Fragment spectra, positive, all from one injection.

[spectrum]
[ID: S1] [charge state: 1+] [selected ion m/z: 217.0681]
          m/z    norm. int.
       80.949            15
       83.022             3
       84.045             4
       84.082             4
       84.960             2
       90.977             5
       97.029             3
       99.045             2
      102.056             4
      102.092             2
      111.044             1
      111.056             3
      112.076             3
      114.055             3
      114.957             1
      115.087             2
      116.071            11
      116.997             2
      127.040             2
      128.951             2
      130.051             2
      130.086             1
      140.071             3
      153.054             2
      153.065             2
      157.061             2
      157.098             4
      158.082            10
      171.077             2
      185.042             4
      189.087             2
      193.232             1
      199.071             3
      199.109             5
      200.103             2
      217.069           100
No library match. Formula: undetermined. Neutral losses: CH4O to 185.042. Small ions: 157.061 C6H9N2O3+, 140.071 C7H10NO2+, 114.055 C5H8NO2+, 111.056 C5H7N2O+. tR 25 s.

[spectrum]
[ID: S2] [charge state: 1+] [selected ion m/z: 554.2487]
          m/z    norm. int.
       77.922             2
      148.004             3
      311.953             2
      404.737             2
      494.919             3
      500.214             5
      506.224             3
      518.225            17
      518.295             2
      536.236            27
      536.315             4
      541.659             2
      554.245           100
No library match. Formula candidates: C34H37NO4P+ (score 0.84, explains 57%). tR 333 s.

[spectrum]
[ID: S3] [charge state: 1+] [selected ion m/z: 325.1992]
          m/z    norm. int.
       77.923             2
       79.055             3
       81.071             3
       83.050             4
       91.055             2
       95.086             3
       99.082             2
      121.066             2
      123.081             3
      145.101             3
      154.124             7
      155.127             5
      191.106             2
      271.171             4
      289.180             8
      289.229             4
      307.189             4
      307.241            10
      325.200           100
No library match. Formula: undetermined. Neutral losses: H2O to 307.189. Small ions: 154.124 C9H16NO+, 145.101 C11H13+, 123.081 C8H11O+, 121.066 C8H9O+, 99.082 C6H11O+, 95.086 C7H11+, 91.055 C7H7+, 83.050 C5H7O+, 81.071 C6H9+, 79.055 C6H7+. tR 348 s.

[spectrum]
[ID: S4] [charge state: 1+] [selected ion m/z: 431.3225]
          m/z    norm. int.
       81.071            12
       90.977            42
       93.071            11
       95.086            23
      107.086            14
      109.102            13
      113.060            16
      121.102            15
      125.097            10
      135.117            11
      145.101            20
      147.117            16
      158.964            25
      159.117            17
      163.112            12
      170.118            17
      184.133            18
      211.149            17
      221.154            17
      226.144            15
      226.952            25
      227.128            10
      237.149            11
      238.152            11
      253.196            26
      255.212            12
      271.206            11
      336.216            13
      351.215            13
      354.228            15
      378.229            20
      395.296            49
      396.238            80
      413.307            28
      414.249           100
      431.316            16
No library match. Formula: undetermined. Small ions: 170.118 C9H16NO2+, 159.117 C12H15+, 147.117 C11H15+, 145.101 C11H13+, 135.117 C10H15+, 125.097 C8H13O+, 121.102 C9H13+, 113.060 C6H9O2+, 109.102 C8H13+, 107.086 C8H11+, 95.086 C7H11+, 93.071 C7H9+, 81.071 C6H9+. tR 377 s.

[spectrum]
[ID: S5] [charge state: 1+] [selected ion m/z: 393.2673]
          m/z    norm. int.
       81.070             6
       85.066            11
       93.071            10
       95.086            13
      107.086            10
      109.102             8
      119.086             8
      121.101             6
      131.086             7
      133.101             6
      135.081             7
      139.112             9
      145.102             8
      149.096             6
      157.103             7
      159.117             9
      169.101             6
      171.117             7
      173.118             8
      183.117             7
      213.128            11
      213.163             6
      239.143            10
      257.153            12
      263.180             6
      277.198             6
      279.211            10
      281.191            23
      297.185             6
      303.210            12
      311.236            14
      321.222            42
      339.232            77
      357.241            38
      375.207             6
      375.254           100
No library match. Formula: undetermined. Small ions: 173.118 C9H17O3+, 171.117 C13H15+, 145.102 C11H13+, 135.081 C9H11O+, 133.101 C10H13+, 131.086 C10H11+, 121.101 C9H13+, 119.086 C9H11+, 109.102 C8H13+, 107.086 C8H11+, 95.086 C7H11+, 93.071 C7H9+, 85.066 C5H9O+, 81.070 C6H9+. tR 388 s.

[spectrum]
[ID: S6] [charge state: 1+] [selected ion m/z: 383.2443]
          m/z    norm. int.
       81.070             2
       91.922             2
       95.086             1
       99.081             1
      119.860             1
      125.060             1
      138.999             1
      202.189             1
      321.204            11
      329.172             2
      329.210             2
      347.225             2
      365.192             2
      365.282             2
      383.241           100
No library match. Formula: undetermined. Neutral losses: 2 H2O to 347.225. Small ions: 99.081 C6H11O+, 95.086 C7H11+, 81.070 C6H9+. tR 404 s.

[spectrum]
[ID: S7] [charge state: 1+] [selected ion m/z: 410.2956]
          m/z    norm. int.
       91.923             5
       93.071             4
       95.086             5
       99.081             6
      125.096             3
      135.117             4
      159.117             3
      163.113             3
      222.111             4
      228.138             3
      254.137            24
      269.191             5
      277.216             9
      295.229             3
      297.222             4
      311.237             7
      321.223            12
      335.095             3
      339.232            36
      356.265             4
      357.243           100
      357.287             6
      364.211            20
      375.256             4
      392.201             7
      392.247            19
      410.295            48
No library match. Formula: undetermined. Small ions: 99.081 C6H11O+, 95.086 C7H11+. tR 414 s.

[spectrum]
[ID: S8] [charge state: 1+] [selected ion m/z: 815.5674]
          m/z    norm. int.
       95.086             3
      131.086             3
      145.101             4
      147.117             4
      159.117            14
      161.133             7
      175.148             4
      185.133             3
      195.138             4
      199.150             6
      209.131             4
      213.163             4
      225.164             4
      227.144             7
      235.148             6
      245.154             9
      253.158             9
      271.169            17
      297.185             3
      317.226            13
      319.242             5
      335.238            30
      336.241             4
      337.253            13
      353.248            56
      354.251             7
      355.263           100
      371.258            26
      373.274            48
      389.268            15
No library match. Formula: undetermined. Small ions: 161.133 C12H17+, 159.117 C12H15+. tR 422 s.

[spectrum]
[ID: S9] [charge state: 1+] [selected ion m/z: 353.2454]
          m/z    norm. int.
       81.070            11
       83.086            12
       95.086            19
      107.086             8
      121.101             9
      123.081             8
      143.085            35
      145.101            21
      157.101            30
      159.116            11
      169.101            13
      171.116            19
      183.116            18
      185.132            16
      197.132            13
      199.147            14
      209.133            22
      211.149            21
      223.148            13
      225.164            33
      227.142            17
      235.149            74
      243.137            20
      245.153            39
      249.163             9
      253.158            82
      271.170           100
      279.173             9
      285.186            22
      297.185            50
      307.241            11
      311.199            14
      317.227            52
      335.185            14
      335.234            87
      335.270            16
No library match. Formula candidates: C19H33N2O4+ (score 0.56, explains 70%). If right, neutral C19H32N2O4, [M+H]+. Assuming C19H33N2O4+: fragments: 335.234 C19H31N2O3+, 311.199 C16H27N2O4+, 279.173 C15H23N2O3+, 271.170 C18H23O2+, 253.158 C18H21O+, 245.153 C16H21O2+, 235.149 C18H19+, 225.164 C17H21+, 211.149 C16H19+, 209.133 C16H17+, 159.116 C12H15+, 157.101 C12H13+, 145.101 C11H13+, 143.085 C11H11+, 123.081 C8H11O+, 121.101 C9H13+, 107.086 C8H11+, 95.086 C7H11+, 83.086 C6H11+, 81.070 C6H9+. Neutral losses: C3H6 to 311.199, CH2O2 to 307.241. tR 426 s.

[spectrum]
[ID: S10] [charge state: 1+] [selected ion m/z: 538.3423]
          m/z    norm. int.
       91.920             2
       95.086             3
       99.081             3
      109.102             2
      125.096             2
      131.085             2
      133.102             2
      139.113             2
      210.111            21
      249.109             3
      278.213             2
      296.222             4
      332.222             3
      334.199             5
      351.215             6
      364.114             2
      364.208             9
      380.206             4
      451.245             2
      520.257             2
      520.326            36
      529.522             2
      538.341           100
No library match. Formula: undetermined. Small ions: 139.113 C9H15O+, 133.102 C10H13+, 99.081 C6H11O+, 95.086 C7H11+. tR 451 s.

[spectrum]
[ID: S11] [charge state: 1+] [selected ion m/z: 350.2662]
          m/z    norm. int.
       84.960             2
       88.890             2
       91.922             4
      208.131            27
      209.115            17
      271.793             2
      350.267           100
Ion formula probably C19H37NNaO3+. This ion alone may not settle the call. tR 476 s.
Peak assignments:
  m/z 208.131 C10H19NNaO2+
  m/z 209.115 C10H18NaO3+
  m/z 350.267 C19H37NNaO3+ (precursor)

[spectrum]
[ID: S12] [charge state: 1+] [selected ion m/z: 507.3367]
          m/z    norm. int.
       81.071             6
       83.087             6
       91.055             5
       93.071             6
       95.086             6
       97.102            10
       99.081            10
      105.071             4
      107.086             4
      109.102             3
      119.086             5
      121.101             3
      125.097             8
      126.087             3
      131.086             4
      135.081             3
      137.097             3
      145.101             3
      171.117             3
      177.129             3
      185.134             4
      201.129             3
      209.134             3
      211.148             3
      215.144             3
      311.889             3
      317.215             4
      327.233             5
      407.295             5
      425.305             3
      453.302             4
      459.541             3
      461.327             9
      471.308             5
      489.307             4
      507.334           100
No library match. Formula: undetermined. Small ions: 171.117 C13H15+, 145.101 C11H13+, 137.097 C9H13O+, 131.086 C10H11+, 125.097 C8H13O+, 121.101 C9H13+, 119.086 C9H11+, 109.102 C8H13+, 107.086 C8H11+, 105.071 C8H9+, 99.081 C6H11O+, 97.102 C7H13+, 95.086 C7H11+, 93.071 C7H9+, 91.055 C7H7+, 83.087 C6H11+, 81.071 C6H9+. tR 487 s.

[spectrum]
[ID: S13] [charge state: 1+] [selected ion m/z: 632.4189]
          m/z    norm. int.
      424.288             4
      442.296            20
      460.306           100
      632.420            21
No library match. Formula candidates: C36H58NO8+ (score 0.12, explains 87%). tR 503 s.

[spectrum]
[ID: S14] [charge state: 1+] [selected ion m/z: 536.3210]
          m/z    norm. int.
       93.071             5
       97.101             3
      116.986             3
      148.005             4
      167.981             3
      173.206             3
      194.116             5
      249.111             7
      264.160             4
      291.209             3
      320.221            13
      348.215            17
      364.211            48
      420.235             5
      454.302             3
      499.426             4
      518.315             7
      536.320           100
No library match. Formula: undetermined. Small ions: 97.101 C7H13+, 93.071 C7H9+. tR 509 s.

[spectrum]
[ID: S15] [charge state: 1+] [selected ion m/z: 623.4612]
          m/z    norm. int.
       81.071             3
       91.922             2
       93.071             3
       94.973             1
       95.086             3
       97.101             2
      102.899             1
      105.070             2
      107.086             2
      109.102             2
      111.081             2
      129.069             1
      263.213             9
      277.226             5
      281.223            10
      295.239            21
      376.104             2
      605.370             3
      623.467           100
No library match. Formula candidates: C35H63N2O7+ (score 0.09, explains 76%). Small ions: 111.081 C7H11O+, 109.102 C8H13+, 107.086 C8H11+, 105.070 C8H9+, 97.101 C7H13+, 95.086 C7H11+, 93.071 C7H9+, 81.071 C6H9+. tR 541 s.

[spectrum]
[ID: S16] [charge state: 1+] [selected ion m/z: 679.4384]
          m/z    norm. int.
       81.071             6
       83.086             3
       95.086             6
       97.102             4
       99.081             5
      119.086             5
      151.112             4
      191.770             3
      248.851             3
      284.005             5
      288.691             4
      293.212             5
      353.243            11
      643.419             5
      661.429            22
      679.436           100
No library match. Formula candidates: C33H63N2O12+ (score 0.39, explains 84%). Neutral losses: H2O to 661.429, 2 H2O to 643.419. Small ions: 151.112 C10H15O+, 119.086 C9H11+, 99.081 C6H11O+, 97.102 C7H13+, 95.086 C7H11+, 83.086 C6H11+, 81.071 C6H9+. tR 558 s.

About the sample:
Organism or sample type: Mus musculus
Acquired on: Q Exactive
Extract: methanol-water (4:1)
Health: healthy
Material: feces
Method: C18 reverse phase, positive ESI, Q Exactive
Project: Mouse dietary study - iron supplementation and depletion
